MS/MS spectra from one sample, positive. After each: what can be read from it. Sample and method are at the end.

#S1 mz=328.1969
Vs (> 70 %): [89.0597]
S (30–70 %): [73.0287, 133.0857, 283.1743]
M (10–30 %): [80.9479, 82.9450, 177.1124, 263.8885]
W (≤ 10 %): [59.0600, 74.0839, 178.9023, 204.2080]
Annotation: [M+NH4]+ of C13H26O8; a weak lead is O=COCCOCCOCCOCCOCCOCCO or something close to it. (p = 0.52). Retention 570 s.
Structure candidates for C13H26O8 [M+NH4]+, most likely first: 43% O=COCCOCCOCCOCCOCCOCCO; 57% none of these
Fragment ions: 283.1743 C12H27O7+ (CH3NO lost); 177.1124 C8H17O4+; 133.0857 C6H13O3+; 89.0597 C4H9O2+; 73.0287 C3H5O2+

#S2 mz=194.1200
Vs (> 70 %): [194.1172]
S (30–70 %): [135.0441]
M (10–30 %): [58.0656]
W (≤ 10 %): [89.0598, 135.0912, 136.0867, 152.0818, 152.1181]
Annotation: Likely formula C11H15NO2 ([M+H]+, ion C11H16NO2+). (p = 0.89). Retention 571 s.
Fragment ions: 194.1172 precursor; 135.0441 C8H7O2+ (C3H9N lost); 58.0656 C3H8N+

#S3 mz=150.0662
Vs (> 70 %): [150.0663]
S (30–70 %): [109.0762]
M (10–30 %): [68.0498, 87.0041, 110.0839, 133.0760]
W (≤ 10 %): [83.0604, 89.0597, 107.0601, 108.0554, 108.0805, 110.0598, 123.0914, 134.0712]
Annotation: Best ion formula, uncertain: C7H8N3O+. Retention 571 s.

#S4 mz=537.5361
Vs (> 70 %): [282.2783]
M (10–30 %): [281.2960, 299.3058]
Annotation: [M+H]+ of C34H68N2O2; a weak lead is N-[2-(hexadecanoylamino)ethyl]hexadecanamide, CCCCCCCCCCCCCCCC(=O)NCCNC(=O)CCCCCCCCCCCCCCC or something close to it. Likely class: Fatty Acyls. (p = 0.50). Retention 572 s.
Structure candidates for C34H68N2O2 [M+H]+, most likely first: 39% N-[2-(hexadecanoylamino)ethyl]hexadecanamide, CCCCCCCCCCCCCCCC(=O)NCCNC(=O)CCCCCCCCCCCCCCC; 61% none of these
Fragment ions: 299.3058 C18H39N2O+; 282.2783 C18H36NO+; 281.2960 C18H37N2+

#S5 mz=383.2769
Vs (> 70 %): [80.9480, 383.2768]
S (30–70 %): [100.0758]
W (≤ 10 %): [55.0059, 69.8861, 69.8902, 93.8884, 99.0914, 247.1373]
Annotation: Composition C20H40NaO5+; not identified further. Another ion of the same compound would help confirm this. Much of the strong signal is not assigned to this ion. Retention 572 s.

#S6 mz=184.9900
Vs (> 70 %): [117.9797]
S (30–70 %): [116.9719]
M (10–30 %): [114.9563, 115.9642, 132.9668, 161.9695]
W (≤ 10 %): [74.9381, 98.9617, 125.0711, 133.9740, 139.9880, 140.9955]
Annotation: Likely inorganic or metal-containing ion. (p = 0.80). Retention 574 s.

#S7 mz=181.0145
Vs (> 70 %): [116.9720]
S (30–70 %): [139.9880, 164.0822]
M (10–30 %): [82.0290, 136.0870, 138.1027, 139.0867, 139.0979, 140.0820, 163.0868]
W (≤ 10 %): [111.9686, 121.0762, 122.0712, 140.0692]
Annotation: Probably not a sample metabolite as such: nickel adduct ion, NiC6H9N3+. (p = 0.54). Retention 575 s.

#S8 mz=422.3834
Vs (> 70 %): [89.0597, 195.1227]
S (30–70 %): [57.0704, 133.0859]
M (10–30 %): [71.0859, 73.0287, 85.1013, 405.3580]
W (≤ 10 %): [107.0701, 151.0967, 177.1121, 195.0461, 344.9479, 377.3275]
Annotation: [M+NH4]+ of C23H48O5; a weak lead is 2-[2-[2-(2-pentadecoxyethoxy)ethoxy]ethoxy]ethanol, CCCCCCCCCCCCCCCOCCOCCOCCOCCO or something close to it. (p = 0.59). Retention 576 s.
Structure candidates for C23H48O5 [M+NH4]+, most likely first: 59% 2-[2-[2-(2-pentadecoxyethoxy)ethoxy]ethoxy]ethanol, CCCCCCCCCCCCCCCOCCOCCOCCOCCO; 41% none of these
Fragment ions: 405.3580 C23H49O5+ (NH3 lost); 377.3275 C21H45O5+ (C2H7N lost); 195.1227 C8H19O5+; 151.0967 C6H15O4+; 107.0701 C4H11O3+; 85.1013 C6H13+; 73.0287 C3H5O2+; 71.0859 C5H11+; 57.0704 C4H9+

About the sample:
Mass spectrometer: Q Exactive
Run type: blank
Method: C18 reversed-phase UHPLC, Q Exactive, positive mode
Study: EMP 500 Metabolomics
